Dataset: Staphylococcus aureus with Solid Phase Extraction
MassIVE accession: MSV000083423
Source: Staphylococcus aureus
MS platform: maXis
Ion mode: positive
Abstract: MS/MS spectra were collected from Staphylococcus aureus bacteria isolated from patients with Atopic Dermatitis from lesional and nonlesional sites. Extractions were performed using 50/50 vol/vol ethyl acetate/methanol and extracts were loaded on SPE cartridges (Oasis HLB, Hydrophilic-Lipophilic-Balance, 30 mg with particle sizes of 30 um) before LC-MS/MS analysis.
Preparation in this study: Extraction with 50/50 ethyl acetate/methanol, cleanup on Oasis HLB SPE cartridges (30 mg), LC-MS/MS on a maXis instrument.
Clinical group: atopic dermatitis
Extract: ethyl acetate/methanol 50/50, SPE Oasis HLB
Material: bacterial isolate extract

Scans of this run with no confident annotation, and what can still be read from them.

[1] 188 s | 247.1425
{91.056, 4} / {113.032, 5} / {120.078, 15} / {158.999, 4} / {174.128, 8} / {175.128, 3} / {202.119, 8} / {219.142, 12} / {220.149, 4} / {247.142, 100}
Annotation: Composition C14H19N2O2+; not identified further. This scan alone may not settle the call.

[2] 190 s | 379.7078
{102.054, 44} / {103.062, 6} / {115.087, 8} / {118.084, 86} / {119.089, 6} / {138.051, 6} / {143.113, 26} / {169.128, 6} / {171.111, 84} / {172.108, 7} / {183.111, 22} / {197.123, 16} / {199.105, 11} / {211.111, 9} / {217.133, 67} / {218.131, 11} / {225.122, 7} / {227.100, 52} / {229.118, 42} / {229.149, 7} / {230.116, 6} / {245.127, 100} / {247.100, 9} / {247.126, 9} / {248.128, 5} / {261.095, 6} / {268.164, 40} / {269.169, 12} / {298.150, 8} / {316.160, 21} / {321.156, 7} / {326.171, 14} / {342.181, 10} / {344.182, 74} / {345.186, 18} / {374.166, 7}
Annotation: Low-mass fragments fit 118.084 C5H12NO2+, 115.087 C5H11N2O+, 102.054 C4H8NO2+.

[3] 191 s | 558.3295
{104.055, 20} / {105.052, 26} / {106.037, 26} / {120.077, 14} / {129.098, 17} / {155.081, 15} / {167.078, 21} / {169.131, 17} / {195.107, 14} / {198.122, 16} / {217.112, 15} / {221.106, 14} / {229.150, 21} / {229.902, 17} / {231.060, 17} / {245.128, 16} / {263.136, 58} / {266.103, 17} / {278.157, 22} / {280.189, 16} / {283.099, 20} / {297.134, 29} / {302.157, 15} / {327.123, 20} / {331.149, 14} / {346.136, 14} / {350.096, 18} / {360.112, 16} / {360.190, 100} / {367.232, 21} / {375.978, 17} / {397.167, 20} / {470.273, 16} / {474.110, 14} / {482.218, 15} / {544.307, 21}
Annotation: [M+H]+ of C29H43N5O6; a weak lead is CC(C)C(N)C(=O)NC(C(=O)N1CCCC1C(=O)N1CCCC1C(=O)NC(Cc1ccccc1)C(=O)O)C(C)C or something close to it. This scan alone may not settle the call.
Assigned peaks: 120.077: C3H10N3O2+; 155.081: C7H11N2O2+; 195.107: C5H15N4O4+; 198.122: C9H16N3O2+; 221.106: C15H13N2+; 231.060: C8H11N2O6+; 245.128: C14H17N2O2+; 278.157: C12H24NO6+; 280.189: C16H26NO3+; 283.099: C18H11N4+; 327.123: C19H19O5+; 331.149: C19H23O5+; 346.136: C17H20N3O5+; 367.232: C18H31N4O4+; 397.167: C23H25O6+; 470.273: C25H36N5O4+ (loss of C4H8O2); 544.307: C28H42N5O6+ (loss of CH2)
Candidates for C29H43N5O6 [M+H]+, with the chance of each: 62% CC(C)C(N)C(=O)NC(C(=O)N1CCCC1C(=O)N1CCCC1C(=O)NC(Cc1ccccc1)C(=O)O)C(C)C; 38% something else
